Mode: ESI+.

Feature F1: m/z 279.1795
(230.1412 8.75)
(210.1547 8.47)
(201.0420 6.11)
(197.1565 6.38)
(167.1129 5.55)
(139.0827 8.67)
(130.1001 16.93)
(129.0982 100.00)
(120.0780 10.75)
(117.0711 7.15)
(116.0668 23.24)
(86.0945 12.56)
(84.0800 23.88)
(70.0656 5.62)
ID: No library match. Formula: undetermined. By mass alone: 84.0800 C5H10N+, 70.0656 C4H8N+. It comes off at 2.6 min.

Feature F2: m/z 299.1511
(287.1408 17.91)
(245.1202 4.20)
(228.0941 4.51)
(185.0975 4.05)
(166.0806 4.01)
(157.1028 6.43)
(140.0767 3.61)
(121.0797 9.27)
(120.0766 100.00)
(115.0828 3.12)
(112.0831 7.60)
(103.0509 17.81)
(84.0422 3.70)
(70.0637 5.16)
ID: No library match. Tentative formulas, best first: C16H19N4O2+ (37% of fragment height). It comes off at 2.6 min.

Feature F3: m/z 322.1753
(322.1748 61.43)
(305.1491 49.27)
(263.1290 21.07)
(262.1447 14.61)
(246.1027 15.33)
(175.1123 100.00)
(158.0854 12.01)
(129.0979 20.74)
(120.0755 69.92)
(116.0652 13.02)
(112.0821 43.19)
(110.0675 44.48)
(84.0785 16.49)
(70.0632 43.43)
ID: Tentative composition C16H24N3O4+. A better scan would help confirm this. It comes off at 2.8 min.

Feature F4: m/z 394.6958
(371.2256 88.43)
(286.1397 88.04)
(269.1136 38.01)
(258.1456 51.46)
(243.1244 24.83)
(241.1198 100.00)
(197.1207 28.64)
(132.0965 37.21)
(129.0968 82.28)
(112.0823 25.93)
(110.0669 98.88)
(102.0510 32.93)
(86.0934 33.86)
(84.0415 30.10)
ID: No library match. Formula: undetermined. It comes off at 2.9 min.

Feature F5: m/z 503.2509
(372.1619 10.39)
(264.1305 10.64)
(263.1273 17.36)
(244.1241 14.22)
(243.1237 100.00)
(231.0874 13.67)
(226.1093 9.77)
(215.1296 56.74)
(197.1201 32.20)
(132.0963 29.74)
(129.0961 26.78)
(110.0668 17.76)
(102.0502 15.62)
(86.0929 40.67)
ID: Tentative composition C25H35N4O7+. Estimated probability 0.52. It comes off at 3.0 min.
Peaks: 372.1619 = C15H24N4O7+• | 263.1273 = C15H19O4+ | 215.1296 = C12H15N4+ | 197.1201 = C14H15N+•

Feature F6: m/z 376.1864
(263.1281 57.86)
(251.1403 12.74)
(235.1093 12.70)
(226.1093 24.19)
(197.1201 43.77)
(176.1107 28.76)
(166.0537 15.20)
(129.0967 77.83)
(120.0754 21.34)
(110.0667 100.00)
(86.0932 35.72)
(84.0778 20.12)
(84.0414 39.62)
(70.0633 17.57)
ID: Tentative composition C19H26N3O5+. Another ion of the same compound would help confirm this. It comes off at 3.1 min.

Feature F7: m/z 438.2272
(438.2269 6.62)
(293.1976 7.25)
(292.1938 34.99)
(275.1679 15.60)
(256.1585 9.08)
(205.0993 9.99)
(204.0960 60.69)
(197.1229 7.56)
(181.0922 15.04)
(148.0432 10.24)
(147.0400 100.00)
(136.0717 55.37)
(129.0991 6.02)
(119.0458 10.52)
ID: Tentative composition C26H32NO5+. Some main peaks are unassigned, so the spectrum may be mixed. It comes off at 3.3 min.

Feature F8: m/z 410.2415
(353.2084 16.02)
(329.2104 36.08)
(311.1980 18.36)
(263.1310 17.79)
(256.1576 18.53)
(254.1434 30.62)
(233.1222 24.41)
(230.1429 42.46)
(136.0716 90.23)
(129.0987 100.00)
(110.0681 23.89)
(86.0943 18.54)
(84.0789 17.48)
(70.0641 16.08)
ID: Tentative composition C19H32N5O5+. Another ion of the same compound would help confirm this. It comes off at 3.3 min.

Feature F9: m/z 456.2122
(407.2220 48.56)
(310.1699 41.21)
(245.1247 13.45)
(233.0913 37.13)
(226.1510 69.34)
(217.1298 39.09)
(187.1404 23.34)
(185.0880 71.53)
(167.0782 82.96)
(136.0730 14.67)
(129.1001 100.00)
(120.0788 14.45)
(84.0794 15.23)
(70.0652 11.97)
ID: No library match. Formula: undetermined. By mass alone: 70.0652 C4H8N+. It comes off at 3.3 min.

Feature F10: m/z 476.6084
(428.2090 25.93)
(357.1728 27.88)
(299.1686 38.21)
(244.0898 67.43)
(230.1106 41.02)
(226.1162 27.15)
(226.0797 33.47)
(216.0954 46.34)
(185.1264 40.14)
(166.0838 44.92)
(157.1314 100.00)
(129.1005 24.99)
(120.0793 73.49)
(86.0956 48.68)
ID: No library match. Formula: undetermined. By mass alone: 86.0956 C5H12N+. It comes off at 3.4 min.

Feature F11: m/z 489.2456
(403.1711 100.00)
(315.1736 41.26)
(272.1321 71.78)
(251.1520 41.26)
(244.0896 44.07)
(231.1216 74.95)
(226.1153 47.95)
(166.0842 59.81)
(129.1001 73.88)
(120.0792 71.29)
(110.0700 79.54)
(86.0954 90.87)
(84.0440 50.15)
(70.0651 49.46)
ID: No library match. Formula: undetermined. By mass alone: 84.0440 C4H6NO+, 70.0651 C4H8N+. It comes off at 3.4 min.

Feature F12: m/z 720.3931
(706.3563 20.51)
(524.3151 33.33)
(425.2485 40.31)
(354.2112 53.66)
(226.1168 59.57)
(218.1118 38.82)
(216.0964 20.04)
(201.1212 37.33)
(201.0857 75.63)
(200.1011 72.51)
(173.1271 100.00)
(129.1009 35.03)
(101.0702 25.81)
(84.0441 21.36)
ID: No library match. Formula: undetermined. By mass alone: 101.0702 C4H9N2O+, 84.0441 C4H6NO+. It comes off at 3.4 min.

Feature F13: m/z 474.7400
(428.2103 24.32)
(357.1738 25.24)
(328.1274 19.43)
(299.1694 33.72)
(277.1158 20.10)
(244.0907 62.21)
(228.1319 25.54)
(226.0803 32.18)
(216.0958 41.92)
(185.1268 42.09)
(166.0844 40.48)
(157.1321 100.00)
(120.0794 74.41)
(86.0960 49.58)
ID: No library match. Formula: undetermined. By mass alone: 86.0960 C5H12N+. It comes off at 3.4 min.

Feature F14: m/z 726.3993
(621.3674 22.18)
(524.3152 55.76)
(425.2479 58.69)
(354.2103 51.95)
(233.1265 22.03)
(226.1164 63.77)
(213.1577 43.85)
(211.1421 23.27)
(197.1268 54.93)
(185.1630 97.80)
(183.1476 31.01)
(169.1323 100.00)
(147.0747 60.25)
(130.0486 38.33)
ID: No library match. Formula: undetermined. It comes off at 3.4 min.

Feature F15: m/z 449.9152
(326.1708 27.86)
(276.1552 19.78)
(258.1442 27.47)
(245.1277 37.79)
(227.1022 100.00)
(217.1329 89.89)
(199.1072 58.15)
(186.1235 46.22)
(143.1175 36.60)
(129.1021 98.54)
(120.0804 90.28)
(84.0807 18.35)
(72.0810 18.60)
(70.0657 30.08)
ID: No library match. Formula: undetermined. By mass alone: 84.0807 C5H10N+, 72.0810 C4H10N+, 70.0657 C4H8N+. It comes off at 3.4 min.

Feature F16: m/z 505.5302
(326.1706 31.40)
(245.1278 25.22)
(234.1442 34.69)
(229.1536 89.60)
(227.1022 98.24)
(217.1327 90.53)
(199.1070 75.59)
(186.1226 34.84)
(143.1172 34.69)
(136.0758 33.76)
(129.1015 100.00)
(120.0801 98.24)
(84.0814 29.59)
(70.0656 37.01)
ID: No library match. Formula: undetermined. By mass alone: 84.0814 C5H10N+, 70.0656 C4H8N+. It comes off at 3.4 min.

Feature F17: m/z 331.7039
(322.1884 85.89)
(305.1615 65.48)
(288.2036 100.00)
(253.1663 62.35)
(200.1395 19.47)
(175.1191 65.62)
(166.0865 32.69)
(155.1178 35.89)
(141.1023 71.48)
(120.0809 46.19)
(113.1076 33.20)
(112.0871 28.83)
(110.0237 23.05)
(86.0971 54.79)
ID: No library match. Formula: undetermined. By mass alone: 113.1076 C6H13N2+, 110.0237 C5H4NO2+, 86.0971 C5H12N+. It comes off at 3.4 min.

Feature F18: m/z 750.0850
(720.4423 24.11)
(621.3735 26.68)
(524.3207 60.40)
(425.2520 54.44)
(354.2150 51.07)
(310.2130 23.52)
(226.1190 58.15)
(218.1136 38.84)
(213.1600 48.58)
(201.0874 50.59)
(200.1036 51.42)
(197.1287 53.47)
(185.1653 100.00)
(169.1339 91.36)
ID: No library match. Formula: undetermined. By mass alone: 169.1339 C9H17N2O+. It comes off at 3.4 min.

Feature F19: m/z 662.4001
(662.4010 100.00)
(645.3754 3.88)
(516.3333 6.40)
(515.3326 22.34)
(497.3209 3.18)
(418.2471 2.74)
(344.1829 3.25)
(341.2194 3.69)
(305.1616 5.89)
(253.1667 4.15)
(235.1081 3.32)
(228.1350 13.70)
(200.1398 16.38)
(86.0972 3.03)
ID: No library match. Tentative formulas, best first: C33H57N3NaO9+ (93% of fragment height). By mass alone: 86.0972 C5H12N+. It comes off at 3.5 min.

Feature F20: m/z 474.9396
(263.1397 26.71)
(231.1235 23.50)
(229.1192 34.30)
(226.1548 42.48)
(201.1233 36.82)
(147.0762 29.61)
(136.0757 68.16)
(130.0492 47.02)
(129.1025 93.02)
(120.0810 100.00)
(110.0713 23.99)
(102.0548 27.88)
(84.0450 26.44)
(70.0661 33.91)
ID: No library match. Formula: undetermined. By mass alone: 147.0762 C5H11N2O3+, 130.0492 C5H8NO3+, 102.0548 C4H8NO2+, 84.0450 C4H6NO+, 70.0661 C4H8N+. It comes off at 3.5 min.

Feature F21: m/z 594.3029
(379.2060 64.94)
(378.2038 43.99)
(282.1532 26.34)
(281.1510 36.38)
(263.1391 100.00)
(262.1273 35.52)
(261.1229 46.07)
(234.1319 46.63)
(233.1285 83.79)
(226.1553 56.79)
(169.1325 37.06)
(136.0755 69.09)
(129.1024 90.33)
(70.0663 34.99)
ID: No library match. Formula: undetermined. It comes off at 3.5 min.

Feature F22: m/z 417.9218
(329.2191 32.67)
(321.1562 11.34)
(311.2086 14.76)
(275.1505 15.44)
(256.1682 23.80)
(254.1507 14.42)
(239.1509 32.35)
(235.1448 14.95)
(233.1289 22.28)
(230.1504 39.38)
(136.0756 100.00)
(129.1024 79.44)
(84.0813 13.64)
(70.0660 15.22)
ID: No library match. Formula: undetermined. By mass alone: 84.0813 C5H10N+, 70.0660 C4H8N+. It comes off at 3.5 min.

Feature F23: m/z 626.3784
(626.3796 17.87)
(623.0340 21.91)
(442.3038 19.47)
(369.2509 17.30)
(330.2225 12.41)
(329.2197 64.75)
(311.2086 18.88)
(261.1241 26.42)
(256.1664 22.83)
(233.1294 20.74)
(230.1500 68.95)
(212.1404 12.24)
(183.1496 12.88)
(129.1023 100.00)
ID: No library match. Formula: undetermined. It comes off at 3.5 min.

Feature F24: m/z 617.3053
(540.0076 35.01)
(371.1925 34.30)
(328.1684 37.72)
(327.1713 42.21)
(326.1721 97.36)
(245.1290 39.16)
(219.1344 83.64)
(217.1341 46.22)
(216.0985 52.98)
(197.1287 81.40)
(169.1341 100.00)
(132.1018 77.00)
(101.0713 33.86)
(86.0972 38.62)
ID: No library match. Formula: undetermined. By mass alone: 169.1341 C9H17N2O+, 101.0713 C4H9N2O+, 86.0972 C5H12N+. It comes off at 3.5 min.

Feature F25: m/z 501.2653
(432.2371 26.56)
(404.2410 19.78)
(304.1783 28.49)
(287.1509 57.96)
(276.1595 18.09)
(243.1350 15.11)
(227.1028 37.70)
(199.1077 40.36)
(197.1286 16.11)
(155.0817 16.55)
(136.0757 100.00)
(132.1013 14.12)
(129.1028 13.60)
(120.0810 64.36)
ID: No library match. Formula: undetermined. It comes off at 3.5 min.

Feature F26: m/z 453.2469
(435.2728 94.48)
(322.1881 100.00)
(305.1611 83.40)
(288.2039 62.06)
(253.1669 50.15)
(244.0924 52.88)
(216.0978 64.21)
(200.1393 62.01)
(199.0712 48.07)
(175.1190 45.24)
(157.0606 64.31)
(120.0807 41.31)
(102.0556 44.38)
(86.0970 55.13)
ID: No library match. Formula: undetermined. By mass alone: 157.0606 C6H9N2O3+, 102.0556 C4H8NO2+, 86.0970 C5H12N+. It comes off at 3.5 min.

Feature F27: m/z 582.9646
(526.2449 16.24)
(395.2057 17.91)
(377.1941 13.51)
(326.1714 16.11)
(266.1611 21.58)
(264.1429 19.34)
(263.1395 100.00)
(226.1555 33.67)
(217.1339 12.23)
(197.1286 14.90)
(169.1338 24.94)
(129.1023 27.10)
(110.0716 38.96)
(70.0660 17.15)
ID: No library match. Formula: undetermined. By mass alone: 70.0660 C4H8N+. It comes off at 3.5 min.

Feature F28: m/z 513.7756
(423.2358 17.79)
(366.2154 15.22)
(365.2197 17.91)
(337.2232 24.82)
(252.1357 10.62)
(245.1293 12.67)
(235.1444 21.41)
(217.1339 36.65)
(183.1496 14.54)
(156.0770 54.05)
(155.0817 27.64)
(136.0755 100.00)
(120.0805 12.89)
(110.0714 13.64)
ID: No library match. Formula: undetermined. It comes off at 3.5 min.

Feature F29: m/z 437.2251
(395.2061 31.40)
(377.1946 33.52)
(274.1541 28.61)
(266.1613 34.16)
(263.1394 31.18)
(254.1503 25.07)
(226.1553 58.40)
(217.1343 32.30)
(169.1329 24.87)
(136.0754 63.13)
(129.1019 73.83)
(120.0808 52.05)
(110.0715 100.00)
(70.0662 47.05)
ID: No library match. Formula: undetermined. It comes off at 3.5 min.

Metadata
Sample origin: Mus musculus
Acquired on: impact
Method: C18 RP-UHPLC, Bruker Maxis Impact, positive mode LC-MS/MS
Keywords: GNPS, Metabolomics, mus musculus
Accession: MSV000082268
